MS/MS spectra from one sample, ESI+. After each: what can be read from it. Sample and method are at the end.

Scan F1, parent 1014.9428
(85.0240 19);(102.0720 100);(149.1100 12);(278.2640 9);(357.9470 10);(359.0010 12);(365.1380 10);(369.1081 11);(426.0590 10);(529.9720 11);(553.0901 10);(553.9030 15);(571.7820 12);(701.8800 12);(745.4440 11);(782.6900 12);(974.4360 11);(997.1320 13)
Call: Best ion formula, uncertain: C65H124NO6+. Some main peaks are unassigned, so the spectrum may be mixed. Eluted at 44.9 min.

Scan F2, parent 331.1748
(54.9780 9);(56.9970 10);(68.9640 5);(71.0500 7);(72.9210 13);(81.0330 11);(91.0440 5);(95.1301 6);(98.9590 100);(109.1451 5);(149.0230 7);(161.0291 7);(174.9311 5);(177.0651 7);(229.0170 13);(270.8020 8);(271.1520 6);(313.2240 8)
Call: No confident match or formula. Eluted at 45.1 min.

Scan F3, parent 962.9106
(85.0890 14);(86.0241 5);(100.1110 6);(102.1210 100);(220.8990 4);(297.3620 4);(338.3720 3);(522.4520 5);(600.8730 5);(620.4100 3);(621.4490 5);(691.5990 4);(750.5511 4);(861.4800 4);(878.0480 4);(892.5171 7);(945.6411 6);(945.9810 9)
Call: Best ion formula, uncertain: C61H120NO6+. Some main peaks are unassigned, so the spectrum may be mixed. Eluted at 45.0 min.

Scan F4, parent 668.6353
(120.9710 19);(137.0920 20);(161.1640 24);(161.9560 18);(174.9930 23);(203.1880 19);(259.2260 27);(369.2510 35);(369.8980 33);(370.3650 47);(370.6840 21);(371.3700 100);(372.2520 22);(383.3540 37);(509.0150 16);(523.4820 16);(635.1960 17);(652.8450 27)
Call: Unassigned. Eluted at 45.2 min.

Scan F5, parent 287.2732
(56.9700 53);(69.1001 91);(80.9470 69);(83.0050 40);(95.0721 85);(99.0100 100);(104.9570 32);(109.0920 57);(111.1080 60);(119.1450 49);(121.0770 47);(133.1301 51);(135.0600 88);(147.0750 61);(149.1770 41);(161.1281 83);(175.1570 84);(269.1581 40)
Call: No annotation. Eluted at 45.3 min.

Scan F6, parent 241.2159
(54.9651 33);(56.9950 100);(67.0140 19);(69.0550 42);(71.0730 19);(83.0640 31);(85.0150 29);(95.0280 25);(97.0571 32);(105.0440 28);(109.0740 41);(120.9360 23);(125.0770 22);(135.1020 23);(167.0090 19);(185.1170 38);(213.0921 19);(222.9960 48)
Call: Best ion formula, uncertain: C15H29O2+. A better scan would help confirm this. Some main peaks are unassigned, so the spectrum may be mixed. Eluted at 45.1 min.

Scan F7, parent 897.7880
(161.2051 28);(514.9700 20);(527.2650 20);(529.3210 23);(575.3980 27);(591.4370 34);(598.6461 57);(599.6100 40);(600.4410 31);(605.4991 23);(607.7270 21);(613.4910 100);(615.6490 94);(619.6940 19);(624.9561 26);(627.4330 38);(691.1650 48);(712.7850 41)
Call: Best ion formula, uncertain: C56H106NaO6+. This ion alone may not settle the call. Eluted at 45.4 min.

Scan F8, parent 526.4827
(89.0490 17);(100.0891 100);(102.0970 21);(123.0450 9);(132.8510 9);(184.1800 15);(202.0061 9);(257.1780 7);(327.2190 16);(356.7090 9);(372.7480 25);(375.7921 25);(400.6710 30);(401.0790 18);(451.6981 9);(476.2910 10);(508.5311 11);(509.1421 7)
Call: Best ion formula, uncertain: C32H64NO4+. Eluted at 45.1 min.

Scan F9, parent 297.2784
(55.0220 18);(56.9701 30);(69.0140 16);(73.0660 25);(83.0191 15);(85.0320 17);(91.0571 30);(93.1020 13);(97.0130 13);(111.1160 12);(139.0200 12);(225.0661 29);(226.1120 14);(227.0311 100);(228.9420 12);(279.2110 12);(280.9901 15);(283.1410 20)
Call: No annotation. Eluted at 45.2 min.

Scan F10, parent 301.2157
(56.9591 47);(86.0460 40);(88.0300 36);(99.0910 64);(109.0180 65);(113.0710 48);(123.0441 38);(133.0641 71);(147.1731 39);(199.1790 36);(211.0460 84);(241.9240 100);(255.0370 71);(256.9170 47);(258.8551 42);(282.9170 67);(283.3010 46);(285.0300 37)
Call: Not annotated. Eluted at 45.0 min.

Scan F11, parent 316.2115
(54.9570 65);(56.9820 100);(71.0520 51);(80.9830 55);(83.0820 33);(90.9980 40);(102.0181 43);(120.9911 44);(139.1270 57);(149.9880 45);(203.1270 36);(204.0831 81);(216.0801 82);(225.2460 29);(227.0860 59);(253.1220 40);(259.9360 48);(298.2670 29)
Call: Best ion formula, uncertain: C16H30NO5+. Some main peaks are unassigned, so the spectrum may be mixed. Eluted at 45.5 min.

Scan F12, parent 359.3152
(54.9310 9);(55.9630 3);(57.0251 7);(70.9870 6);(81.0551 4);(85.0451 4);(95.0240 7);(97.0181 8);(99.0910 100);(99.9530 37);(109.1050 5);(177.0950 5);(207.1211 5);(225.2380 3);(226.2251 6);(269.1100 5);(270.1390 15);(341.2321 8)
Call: Not annotated. Eluted at 45.0 min.

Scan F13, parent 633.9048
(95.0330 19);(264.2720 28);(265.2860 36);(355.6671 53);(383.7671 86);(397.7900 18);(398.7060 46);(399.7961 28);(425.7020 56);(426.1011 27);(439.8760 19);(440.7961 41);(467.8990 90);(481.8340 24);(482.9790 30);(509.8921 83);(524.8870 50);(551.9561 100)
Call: Reads as inorganic or metal-containing ion. Eluted at 44.9 min.

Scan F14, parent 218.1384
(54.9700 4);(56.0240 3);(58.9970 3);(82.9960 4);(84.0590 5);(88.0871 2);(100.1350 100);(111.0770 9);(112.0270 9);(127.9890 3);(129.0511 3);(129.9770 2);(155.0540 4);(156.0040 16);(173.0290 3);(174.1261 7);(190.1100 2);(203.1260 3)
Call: Best ion formula, uncertain: C10H20NO4+. A better scan would help confirm this. Some main peaks are unassigned, so the spectrum may be mixed. Eluted at 45.0 min.

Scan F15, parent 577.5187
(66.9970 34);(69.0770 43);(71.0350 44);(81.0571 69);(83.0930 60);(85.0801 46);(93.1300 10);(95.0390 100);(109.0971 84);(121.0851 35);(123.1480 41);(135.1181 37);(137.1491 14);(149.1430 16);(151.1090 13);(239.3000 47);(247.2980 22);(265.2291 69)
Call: Best ion formula, uncertain: C37H69O4+. Eluted at 45.0 min.

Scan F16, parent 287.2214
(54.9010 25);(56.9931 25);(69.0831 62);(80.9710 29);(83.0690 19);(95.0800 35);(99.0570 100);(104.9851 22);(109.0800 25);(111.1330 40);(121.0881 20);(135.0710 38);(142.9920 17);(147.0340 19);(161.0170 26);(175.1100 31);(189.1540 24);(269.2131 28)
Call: No confident match or formula. Eluted at 45.2 min.

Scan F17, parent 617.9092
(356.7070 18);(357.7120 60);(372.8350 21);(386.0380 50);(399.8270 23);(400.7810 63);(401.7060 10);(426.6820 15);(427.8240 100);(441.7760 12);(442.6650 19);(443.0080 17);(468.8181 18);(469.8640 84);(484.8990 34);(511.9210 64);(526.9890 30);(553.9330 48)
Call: Reads as inorganic or metal-containing ion. Eluted at 45.2 min.

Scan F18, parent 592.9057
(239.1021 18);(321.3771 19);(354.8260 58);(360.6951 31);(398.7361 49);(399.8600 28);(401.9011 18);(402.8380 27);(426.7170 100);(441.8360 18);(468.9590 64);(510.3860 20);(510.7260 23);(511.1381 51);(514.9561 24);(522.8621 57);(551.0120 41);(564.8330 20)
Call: Reads as inorganic or metal-containing ion. Eluted at 45.2 min.

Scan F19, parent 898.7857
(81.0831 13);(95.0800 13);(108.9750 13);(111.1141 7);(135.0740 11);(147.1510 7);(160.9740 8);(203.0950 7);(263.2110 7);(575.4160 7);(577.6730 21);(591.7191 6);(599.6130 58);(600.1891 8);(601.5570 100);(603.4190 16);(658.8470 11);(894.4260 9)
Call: Composition C57H104NO6+; not identified further. Eluted at 45.4 min.

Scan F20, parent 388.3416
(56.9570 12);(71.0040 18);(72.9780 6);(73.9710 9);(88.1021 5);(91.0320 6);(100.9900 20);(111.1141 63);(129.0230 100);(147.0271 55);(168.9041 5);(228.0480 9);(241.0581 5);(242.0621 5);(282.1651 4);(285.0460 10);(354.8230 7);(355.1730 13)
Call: Best ion formula, uncertain: C22H46NO4+. A better scan would help confirm this. Some main peaks are unassigned, so the spectrum may be mixed. Eluted at 45.5 min.

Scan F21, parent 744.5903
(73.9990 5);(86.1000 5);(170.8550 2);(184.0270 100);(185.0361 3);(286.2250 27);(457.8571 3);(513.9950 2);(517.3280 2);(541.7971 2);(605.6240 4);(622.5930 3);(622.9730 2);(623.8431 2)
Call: Best ion formula, uncertain: C42H83NO7P+. Eluted at 45.0 min.
Fragment ions: 184.0270 = C8H9O3P+•

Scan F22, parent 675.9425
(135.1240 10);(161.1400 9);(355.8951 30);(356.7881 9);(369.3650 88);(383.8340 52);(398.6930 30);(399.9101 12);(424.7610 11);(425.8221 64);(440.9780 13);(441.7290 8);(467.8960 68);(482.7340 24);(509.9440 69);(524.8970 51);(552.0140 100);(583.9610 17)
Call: Reads as inorganic or metal-containing ion. Eluted at 45.5 min.

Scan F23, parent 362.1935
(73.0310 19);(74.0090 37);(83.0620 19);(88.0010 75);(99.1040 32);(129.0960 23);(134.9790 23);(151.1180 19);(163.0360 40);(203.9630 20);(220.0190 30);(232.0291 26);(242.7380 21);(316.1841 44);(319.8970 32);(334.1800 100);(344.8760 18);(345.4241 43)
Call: Best ion formula, uncertain: C18H29NNaO5+. This ion alone may not settle the call. Eluted at 45.1 min.

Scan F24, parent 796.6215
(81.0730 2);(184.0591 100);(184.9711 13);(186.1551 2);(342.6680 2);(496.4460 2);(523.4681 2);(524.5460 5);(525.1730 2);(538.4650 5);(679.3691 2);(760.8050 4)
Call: Best ion formula, uncertain: C46H87NO7P+. A better scan would help confirm this. Eluted at 45.2 min.
Fragment ions: 184.0591 = C8H10NO4+

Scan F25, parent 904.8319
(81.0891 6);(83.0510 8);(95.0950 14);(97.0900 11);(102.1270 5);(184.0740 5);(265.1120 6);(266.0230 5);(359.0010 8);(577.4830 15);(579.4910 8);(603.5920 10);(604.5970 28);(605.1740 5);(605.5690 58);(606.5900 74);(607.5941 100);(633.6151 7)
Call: Best ion formula, uncertain: C57H110NO6+. Eluted at 45.3 min.

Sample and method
Sample origin: Homo sapiens
MS platform: Orbitrap Eclipse
Study design: Lipidomics of NIST SRM 1950 reference plasma was used to test a capillary LC/nanoelectrospray method on an Orbitrap Tribrid instrument. MS/MS acquisition in the Orbitrap analyzer was compared with acquisition in the quadrupole linear ion trap (QLT), each in triplicate.
Material: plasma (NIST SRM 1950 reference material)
Method: MS/MS in quadrupole linear ion trap
Data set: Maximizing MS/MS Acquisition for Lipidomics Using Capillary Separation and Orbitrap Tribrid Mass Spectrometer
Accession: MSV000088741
